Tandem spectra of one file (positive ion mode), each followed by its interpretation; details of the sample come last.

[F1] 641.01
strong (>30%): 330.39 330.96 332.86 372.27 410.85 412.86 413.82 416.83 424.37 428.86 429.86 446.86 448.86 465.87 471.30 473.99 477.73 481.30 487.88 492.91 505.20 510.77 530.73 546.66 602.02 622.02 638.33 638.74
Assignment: Likely inorganic or metal-containing ion. Estimated probability 0.65. Elutes at 3.5 min.

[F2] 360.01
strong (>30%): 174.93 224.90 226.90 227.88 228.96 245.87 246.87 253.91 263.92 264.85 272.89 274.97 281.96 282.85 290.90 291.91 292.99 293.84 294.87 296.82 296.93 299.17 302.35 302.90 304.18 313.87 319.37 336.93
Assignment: Likely inorganic or metal-containing ion. Estimated probability 0.65. Elutes at 3.2 min.

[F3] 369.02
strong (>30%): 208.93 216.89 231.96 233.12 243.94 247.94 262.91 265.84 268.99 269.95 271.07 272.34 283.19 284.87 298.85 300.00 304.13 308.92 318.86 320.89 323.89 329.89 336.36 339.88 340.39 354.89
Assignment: Likely inorganic or metal-containing ion. Estimated probability 0.65. Elutes at 3.3 min.

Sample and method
Sample origin: Cyanobacteria
MS platform: microTOF LC
Preparation in this study: Crude extracts and 75% and 100% MeOH fractions after C8 chromatography; analysed by LC-MS on a microTOF LC instrument.
Material: culture extract
Setting: freshwater
Method: microTOF LC
Data set: Freshwater Cyanobacteria Crudes and Fractions University of Hawaii at Manoa
